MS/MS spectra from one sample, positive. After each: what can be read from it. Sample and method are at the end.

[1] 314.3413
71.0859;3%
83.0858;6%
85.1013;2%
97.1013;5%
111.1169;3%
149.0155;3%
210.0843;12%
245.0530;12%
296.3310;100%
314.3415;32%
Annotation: A weak lead: SPB 20:0;O, C20H43NO, [M+H]+. Estimated probability 0.68. It comes off at 698 s.
Peak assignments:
- m/z 314.3415 C20H44NO+ (precursor)
- m/z 296.3310 C20H42N+ loss of H2O
- m/z 97.1013 C7H13+
- m/z 83.0858 C6H11+

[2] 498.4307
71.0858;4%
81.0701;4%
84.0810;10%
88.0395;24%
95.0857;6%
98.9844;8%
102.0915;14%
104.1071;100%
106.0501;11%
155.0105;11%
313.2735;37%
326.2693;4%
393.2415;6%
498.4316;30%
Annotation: By mass alone: 106.0501 C3H8NO3+, 104.1071 C5H14NO+, 102.0915 C5H12NO+, 95.0857 C7H11+, 88.0395 C3H6NO2+, 84.0810 C5H10N+. Often a marker: 104.1071 (choline); isomers are possible. Formula: undetermined. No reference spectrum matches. It comes off at 674 s.

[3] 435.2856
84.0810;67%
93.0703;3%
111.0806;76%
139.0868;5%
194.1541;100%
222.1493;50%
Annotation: Tentative composition C24H39N2O5+. Estimated probability 0.73. It comes off at 670 s.
Peak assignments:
- m/z 222.1493 C13H20NO2+
- m/z 194.1541 C12H20NO+
- m/z 139.0868 C7H11N2O+
- m/z 111.0806 C7H11O+
- m/z 84.0810 C5H10N+

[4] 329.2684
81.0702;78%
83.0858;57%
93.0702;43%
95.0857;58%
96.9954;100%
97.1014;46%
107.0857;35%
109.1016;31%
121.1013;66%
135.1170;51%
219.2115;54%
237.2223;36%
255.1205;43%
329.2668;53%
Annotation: Ion formula C19H37O4+; adduct and structure open. Likely class: Glycerolipids. Estimated probability 1.00. It comes off at 717 s.
Peak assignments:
- m/z 329.2668 C19H37O4+ (precursor)
- m/z 237.2223 C16H29O+ loss of C3H8O3
- m/z 219.2115 C16H27+
- m/z 135.1170 C10H15+
- m/z 121.1013 C9H13+
- m/z 109.1016 C8H13+
- m/z 107.0857 C8H11+
- m/z 97.1014 C7H13+
- m/z 95.0857 C7H11+
- m/z 93.0702 C7H9+
- m/z 83.0858 C6H11+
- m/z 81.0702 C6H9+

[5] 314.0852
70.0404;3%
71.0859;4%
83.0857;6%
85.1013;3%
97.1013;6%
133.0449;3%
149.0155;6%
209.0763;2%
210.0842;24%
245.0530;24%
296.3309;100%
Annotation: By mass alone: 97.1013 C7H13+, 83.0857 C6H11+. Formula: undetermined. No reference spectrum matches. It comes off at 697 s.

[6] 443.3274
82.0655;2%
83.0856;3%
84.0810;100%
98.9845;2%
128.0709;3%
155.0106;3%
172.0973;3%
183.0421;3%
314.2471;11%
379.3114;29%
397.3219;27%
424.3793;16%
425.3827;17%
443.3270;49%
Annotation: C27H43N2O3+; most likely C27H42N2O3 as [M+H]+. No structure assigned. Estimated probability 0.70. It comes off at 681 s.
Peak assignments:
- m/z 443.3270 C27H43N2O3+ (precursor)
- m/z 397.3219 C26H41N2O+ loss of CH2O2
- m/z 379.3114 C26H39N2+ loss of CH2O2 + H2O
- m/z 314.2471 C21H32NO+
- m/z 84.0810 C5H10N+

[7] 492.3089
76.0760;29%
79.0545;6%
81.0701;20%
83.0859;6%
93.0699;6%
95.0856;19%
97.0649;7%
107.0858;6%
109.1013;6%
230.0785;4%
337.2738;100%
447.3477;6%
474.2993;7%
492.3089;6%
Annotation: A weak lead: LPE 19:2, C24H46NO7P, [M+H]+. A better scan would help confirm this. Estimated probability 0.61. It comes off at 734 s.
Peak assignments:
- m/z 492.3089 C24H47NO7P+ (precursor)
- m/z 474.2993 C24H45NO6P+ loss of H2O
- m/z 337.2738 C21H37O3+
- m/z 230.0785 C6H17NO6P+
- m/z 109.1013 C8H13+
- m/z 107.0858 C8H11+
- m/z 97.0649 C6H9O+
- m/z 95.0856 C7H11+
- m/z 93.0699 C7H9+
- m/z 83.0859 C6H11+
- m/z 81.0701 C6H9+
- m/z 79.0545 C6H7+
- m/z 76.0760 C3H10NO+

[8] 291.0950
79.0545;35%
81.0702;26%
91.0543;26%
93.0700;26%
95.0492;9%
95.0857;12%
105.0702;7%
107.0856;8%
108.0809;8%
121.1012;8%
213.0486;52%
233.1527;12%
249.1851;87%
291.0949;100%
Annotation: Losses from the precursor: C6H6 to 213.0486. By mass alone: 108.0809 C7H10N+, 107.0856 C8H11+, 105.0702 C8H9+, 95.0857 C7H11+, 95.0492 C6H7O+, 93.0700 C7H9+, 91.0543 C7H7+, 81.0702 C6H9+, 79.0545 C6H7+. Often a marker: 91.0543 (benzyl or tropylium); isomers are possible. Formula: undetermined. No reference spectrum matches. It comes off at 713 s.

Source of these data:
Organism: Penicillium
MS platform: Q Exactive
Extract: methanol-water (1:1)
Time: 24 h
Material: fungal Mycelia
Method: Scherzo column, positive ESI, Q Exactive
Study: Tomato Endophyte Positive Mode
